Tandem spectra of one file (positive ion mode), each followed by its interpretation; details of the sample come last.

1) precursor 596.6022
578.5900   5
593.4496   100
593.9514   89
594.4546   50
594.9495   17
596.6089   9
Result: Best ion formula, uncertain: C38H78NO3+. Some main peaks are unassigned, so the spectrum may be mixed. Observed at 607 s.

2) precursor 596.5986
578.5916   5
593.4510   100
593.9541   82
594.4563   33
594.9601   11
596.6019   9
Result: Best ion formula, uncertain: C38H78NO3+. Some main peaks are unassigned, so the spectrum may be mixed. Observed at 610 s.

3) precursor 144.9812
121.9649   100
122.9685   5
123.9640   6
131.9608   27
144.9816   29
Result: Likely inorganic or metal-containing ion. Observed at 612 s.

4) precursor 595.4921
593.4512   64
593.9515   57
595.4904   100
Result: Best ion formula, uncertain: C36H67O6+. This scan alone may not settle the call. Some main peaks are unassigned, so the spectrum may be mixed. Observed at 613 s.

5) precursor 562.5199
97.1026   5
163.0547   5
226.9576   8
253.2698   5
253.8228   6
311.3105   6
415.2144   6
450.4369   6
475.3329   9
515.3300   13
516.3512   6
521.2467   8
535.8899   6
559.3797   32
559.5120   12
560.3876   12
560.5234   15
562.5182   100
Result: Best ion formula, uncertain: C36H68NO3+. This scan alone may not settle the call. Observed at 613 s.

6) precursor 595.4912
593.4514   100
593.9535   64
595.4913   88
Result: Best ion formula, uncertain: C36H67O6+. This scan alone may not settle the call. Some main peaks are unassigned, so the spectrum may be mixed. Observed at 614 s.

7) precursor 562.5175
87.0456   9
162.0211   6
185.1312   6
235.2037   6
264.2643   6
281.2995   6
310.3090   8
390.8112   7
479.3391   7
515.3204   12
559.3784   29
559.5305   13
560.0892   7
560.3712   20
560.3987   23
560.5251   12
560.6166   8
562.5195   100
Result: Best ion formula, uncertain: C36H68NO3+. This scan alone may not settle the call. Observed at 614 s.

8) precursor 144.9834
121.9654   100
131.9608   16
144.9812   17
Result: Best ion formula, uncertain: C5H2N2NaS+. This scan alone may not settle the call. Some main peaks are unassigned, so the spectrum may be mixed. Observed at 614 s.

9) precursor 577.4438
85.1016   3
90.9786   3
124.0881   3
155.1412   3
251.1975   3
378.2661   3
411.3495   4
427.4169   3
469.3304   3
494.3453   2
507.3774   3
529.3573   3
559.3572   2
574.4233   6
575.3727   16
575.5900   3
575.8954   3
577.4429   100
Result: By mass alone: 85.1016 C6H13+. No confident formula. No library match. Observed at 615 s.

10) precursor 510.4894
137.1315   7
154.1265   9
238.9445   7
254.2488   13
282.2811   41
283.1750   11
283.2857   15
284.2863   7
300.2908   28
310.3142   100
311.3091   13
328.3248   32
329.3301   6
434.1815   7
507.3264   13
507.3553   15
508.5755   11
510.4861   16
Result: Ion formula C32H64NO3+; adduct and structure open. This scan alone may not settle the call. Some main peaks are unassigned, so the spectrum may be mixed. Observed at 615 s.

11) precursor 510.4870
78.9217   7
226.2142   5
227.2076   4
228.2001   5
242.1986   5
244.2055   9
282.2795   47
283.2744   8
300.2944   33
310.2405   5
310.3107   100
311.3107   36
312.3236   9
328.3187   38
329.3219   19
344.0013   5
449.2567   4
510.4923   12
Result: Best ion formula, uncertain: C32H64NO3+. Likely class: Fatty Acyls. Observed at 616 s.
Peak formulas, by exact mass: 244.2055 = C17H26N+ | 282.2795 = C18H36NO+ | 310.3107 = C20H40NO+ | 312.3236 = C20H42NO+ loss of C12H22O2 | 328.3187 = C20H42NO2+ loss of C12H22O | 510.4923 = C32H64NO3+ (precursor)

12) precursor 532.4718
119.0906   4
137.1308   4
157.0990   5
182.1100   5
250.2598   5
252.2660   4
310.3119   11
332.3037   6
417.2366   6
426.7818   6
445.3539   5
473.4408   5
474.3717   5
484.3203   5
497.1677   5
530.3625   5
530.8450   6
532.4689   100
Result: Best ion formula, uncertain: C32H63NNaO3+. This ion alone may not settle the call. Observed at 616 s.

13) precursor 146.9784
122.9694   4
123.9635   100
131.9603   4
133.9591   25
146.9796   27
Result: Likely inorganic or metal-containing ion. Observed at 616 s.

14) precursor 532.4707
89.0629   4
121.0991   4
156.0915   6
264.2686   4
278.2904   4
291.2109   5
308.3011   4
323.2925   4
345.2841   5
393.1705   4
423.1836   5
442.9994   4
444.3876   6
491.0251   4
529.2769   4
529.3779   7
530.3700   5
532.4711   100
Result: Best ion formula, uncertain: C32H63NNaO3+. This ion alone may not settle the call. Observed at 617 s.

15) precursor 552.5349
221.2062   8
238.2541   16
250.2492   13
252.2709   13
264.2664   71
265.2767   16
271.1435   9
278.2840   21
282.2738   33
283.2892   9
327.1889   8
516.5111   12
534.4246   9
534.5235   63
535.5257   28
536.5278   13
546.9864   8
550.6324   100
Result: Ion formula C35H70NO3+; adduct and structure open. This scan alone may not settle the call. Observed at 617 s.

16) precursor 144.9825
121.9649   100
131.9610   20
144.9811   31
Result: Likely inorganic or metal-containing ion. Observed at 620 s.

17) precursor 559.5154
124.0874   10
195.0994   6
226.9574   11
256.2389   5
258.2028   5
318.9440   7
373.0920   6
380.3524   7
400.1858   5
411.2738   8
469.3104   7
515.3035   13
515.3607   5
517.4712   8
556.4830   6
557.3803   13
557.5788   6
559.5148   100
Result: Best ion formula, uncertain: C34H68N2NaO2+. This ion alone may not settle the call. Observed at 628 s.

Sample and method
Sample origin: Homo sapiens
MS platform: maXis impact HD
Study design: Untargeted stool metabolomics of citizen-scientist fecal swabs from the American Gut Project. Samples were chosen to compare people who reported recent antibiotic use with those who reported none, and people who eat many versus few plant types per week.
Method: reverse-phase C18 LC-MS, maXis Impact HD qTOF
Extract: 90% ethanol-water
Material: stool (fecal swab)
Title: American Gut Phase 1 - Metabolomics
Tags: human, stool, fecal, metabolome
